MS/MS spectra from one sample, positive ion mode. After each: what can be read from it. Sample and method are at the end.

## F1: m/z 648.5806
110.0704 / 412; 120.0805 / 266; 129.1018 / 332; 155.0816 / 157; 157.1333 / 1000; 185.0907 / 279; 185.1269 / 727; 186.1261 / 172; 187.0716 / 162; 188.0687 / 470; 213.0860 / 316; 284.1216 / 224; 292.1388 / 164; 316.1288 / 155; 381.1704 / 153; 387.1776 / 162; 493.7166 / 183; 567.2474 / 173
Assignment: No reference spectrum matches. No confident formula. Eluted at 4.2 min.

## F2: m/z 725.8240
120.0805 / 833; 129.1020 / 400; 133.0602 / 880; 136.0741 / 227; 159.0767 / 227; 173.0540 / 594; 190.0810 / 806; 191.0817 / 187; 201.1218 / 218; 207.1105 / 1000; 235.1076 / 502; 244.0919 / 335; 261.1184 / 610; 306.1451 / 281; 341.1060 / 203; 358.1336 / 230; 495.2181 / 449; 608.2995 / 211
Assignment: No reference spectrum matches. No confident formula. Low-mass fragments fit 173.0540 C6H9N2O4+. Eluted at 4.2 min.

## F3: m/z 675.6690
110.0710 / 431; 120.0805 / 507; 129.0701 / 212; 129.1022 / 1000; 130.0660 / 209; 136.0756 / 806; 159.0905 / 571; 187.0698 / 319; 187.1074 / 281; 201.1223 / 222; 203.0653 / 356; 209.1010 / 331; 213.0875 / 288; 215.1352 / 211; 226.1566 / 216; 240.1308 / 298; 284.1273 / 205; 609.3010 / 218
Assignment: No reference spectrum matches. No confident formula. Low-mass fragments fit 129.0701 C10H9+. Eluted at 4.4 min.

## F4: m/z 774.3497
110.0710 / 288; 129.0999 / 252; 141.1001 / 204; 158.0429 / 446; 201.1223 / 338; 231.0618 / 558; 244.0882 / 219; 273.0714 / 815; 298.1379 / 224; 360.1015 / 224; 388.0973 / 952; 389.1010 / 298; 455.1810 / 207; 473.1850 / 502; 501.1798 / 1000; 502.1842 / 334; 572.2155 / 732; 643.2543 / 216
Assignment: Ion formula probably C32H52N7O15+. Confidence 0.55. Eluted at 4.5 min.
Peaks:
- 110.0710 C5H8N3+
- 201.1223 C9H17N2O3+

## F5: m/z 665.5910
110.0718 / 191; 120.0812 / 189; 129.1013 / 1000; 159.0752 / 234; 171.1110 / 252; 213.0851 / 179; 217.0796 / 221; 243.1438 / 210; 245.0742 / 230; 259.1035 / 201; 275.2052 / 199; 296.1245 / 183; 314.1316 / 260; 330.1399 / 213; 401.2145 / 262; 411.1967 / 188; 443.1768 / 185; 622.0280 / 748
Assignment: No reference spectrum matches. No confident formula. Eluted at 4.6 min.

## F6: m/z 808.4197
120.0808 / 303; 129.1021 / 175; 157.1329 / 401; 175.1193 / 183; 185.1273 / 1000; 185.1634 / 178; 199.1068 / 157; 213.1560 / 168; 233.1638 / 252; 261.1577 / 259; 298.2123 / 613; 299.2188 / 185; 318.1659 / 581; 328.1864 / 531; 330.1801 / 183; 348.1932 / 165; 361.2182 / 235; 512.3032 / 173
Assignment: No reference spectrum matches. No confident formula. Eluted at 4.7 min.

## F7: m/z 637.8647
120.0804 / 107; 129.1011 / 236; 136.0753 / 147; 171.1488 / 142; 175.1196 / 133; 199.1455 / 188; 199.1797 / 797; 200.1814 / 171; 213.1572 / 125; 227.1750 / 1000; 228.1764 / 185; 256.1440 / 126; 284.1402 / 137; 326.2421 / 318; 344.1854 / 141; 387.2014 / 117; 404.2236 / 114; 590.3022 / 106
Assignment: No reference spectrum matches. No confident formula. Eluted at 4.9 min.

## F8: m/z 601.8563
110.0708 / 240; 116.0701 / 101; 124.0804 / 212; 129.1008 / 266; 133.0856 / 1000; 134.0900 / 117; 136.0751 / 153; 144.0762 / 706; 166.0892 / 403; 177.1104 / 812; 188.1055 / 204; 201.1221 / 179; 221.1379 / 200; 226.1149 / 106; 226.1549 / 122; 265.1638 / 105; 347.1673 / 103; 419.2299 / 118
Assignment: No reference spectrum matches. No confident formula. Low-mass fragments fit 116.0701 C5H10NO2+. Eluted at 5.0 min.

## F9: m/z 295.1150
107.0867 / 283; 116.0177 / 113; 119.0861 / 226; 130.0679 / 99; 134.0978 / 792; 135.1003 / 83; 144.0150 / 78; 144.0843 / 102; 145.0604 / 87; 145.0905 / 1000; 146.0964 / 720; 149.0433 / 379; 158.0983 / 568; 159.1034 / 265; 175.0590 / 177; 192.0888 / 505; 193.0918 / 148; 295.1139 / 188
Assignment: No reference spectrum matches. No confident formula. Low-mass fragments fit 146.0964 C10H12N+, 119.0861 C9H11+. Eluted at 5.2 min.

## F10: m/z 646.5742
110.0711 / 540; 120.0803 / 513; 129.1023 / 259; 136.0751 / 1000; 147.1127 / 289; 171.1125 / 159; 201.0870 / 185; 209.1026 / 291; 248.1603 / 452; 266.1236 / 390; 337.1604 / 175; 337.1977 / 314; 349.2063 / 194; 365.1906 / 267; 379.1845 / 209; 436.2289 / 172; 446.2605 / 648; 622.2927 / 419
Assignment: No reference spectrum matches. No confident formula. Eluted at 5.5 min.

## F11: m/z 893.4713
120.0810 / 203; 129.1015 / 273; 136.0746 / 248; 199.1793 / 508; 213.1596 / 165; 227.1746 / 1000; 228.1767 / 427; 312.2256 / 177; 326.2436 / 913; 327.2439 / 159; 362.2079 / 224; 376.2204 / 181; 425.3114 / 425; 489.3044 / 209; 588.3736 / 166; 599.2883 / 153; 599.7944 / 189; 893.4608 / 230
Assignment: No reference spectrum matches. No confident formula. Eluted at 5.8 min.

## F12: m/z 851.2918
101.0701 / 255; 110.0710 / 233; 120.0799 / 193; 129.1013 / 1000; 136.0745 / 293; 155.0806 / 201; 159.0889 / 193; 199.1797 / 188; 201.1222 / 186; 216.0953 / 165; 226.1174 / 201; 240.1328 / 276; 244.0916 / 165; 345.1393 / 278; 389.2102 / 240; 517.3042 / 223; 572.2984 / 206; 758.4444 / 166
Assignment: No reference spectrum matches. No confident formula. Low-mass fragments fit 101.0701 C4H9N2O+. Eluted at 5.8 min.

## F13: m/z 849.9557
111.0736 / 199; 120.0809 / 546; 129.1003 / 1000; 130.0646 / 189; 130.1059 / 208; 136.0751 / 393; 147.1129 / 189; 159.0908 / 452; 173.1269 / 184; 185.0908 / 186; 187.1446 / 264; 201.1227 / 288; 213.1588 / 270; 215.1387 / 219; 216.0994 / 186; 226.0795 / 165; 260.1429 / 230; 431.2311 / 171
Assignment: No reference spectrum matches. No confident formula. Low-mass fragments fit 130.0646 C9H8N+. Commonly read as 130.0646 (indole methylene), though other structures fit. Eluted at 5.9 min.

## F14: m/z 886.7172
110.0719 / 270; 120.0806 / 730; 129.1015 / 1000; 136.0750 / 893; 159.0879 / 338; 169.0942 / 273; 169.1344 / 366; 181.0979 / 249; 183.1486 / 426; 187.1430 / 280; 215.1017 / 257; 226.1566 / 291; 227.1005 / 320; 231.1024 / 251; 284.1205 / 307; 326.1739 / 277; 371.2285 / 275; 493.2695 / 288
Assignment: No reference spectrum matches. No confident formula. Eluted at 5.9 min.

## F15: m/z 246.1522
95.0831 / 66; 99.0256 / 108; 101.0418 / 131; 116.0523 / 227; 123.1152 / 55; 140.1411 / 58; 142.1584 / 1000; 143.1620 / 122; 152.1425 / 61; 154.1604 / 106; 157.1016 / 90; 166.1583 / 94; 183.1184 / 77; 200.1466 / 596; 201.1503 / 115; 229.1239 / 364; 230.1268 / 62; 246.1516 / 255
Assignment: [M+H]+ of C12H23NO2S; best candidate, uncertain: 2-octyl-1,3-thiazolidine-4-carboxylic acid, CCCCCCCCC1NC(C(=O)O)CS1. Class: Carboxylic acids and derivatives. Confidence 0.55. Eluted at 6.0 min.
Candidates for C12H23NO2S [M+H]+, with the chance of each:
- 2-octyl-1,3-thiazolidine-4-carboxylic acid, CCCCCCCCC1NC(C(=O)O)CS1, p=0.55
- CCCCCC=CCCNC(CS)C(=O)O (in silico), p=0.03
- something else, p=0.42
Peaks:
- 99.0256 C5H7S+
- 101.0418 C5H9S+
- 116.0523 C5H10NS+
- 123.1152 C9H15+
- 142.1584 C9H20N+
- 152.1425 C10H18N+
- 166.1583 C11H20N+
- 183.1184 C11H19S+
- 200.1466 C11H22NS+
- 229.1239 C12H21O2S+
- 246.1516 precursor

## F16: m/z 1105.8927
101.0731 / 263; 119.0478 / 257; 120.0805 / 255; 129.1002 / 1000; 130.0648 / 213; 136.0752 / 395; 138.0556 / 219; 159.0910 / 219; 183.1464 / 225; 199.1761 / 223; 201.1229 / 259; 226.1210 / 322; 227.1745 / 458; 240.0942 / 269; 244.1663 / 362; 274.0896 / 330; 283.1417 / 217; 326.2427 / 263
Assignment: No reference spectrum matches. No confident formula. Low-mass fragments fit 130.0648 C9H8N+. Commonly read as 130.0648 (indole methylene), though other structures fit. Eluted at 6.1 min.

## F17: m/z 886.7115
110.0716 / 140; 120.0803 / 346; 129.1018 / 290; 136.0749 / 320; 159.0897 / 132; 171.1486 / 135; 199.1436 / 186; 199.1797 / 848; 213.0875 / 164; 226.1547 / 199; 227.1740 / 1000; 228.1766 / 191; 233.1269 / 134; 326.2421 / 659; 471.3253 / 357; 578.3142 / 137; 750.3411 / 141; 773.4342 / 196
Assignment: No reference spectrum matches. No confident formula. Eluted at 6.1 min.

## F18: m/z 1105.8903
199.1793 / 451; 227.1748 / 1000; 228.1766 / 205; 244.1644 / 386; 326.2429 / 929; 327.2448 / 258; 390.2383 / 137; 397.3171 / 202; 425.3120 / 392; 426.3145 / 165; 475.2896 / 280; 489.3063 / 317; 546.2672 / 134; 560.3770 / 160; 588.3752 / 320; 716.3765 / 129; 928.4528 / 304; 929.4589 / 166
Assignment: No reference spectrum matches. No confident formula. Eluted at 6.2 min.

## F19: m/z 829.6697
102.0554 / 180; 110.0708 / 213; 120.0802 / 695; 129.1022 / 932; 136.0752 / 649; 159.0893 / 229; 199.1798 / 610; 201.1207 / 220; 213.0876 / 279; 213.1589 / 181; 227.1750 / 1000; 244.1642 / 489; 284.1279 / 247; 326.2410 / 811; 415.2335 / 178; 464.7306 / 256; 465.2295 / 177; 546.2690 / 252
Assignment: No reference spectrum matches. No confident formula. Low-mass fragments fit 102.0554 C4H8NO2+. Eluted at 6.3 min.

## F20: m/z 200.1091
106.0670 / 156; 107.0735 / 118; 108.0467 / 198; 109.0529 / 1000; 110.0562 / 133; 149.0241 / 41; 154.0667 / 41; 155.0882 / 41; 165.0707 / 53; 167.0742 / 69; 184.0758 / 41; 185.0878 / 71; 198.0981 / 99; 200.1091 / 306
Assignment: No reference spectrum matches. Candidate ion formulas, none certain: C10H18NOS+ (score 0.49, explains 53%). Eluted at 6.7 min.

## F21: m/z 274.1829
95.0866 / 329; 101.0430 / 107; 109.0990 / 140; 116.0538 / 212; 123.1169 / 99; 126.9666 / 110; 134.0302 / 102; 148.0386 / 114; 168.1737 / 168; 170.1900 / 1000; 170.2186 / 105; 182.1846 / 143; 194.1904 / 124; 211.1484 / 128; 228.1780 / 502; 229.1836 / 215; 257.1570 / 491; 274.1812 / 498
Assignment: C14H28NO2S+; most likely C14H27NO2S as [M+H]+. No structure assigned. A better scan would help confirm this. Confidence 0.72. Eluted at 7.1 min.
Candidates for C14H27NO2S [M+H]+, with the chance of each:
- 2-decyl-1,3-thiazolidine-4-carboxylic acid, CCCCCCCCCCC1NC(C(=O)O)CS1, p=0.10
- 2-(3-cyclooctylpropylamino)-3-sulfanylpropanoic acid, O=C(O)C(CS)NCCCC1CCCCCCC1, p=0.05
- something else, p=0.85
Peaks:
- 123.1169 C9H15+
- 168.1737 C11H22N+
- 170.1900 C11H24N+
- 194.1904 C13H24N+
- 228.1780 C13H26NS+
- 257.1570 C14H25O2S+
- 274.1812 precursor

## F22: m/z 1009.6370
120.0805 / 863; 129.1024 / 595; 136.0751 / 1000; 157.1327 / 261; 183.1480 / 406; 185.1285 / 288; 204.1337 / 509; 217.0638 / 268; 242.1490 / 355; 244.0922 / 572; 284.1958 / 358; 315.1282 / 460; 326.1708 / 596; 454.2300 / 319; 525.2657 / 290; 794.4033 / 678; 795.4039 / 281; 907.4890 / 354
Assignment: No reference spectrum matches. No confident formula. Eluted at 7.4 min.

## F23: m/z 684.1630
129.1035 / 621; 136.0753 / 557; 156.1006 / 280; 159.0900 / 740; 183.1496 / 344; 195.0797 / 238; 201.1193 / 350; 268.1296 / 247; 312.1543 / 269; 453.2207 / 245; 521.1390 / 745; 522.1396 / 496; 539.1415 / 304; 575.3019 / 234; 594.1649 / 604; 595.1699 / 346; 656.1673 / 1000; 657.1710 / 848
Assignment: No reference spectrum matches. No confident formula. Mass differences fit CO to 656.1673. Eluted at 7.4 min.

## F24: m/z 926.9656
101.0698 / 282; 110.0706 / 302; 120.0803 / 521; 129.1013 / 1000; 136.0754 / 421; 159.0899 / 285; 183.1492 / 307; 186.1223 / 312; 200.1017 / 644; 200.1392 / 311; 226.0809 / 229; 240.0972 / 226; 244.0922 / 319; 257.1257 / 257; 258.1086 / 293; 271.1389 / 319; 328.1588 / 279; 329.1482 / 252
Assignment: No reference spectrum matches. No confident formula. Low-mass fragments fit 101.0698 C4H9N2O+. Eluted at 7.4 min.

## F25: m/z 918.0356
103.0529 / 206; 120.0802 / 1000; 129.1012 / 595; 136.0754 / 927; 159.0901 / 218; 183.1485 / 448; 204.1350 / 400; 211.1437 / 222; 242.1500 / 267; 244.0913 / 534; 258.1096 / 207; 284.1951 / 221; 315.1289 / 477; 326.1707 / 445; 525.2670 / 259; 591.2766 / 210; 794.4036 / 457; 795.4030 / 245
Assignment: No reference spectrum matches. No confident formula. Eluted at 7.4 min.

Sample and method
Source: Homo sapiens
Mass spectrometer: maXis
Method: aqueous extract, maXis
Material: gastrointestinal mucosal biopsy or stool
Project: Human dataset
Accession: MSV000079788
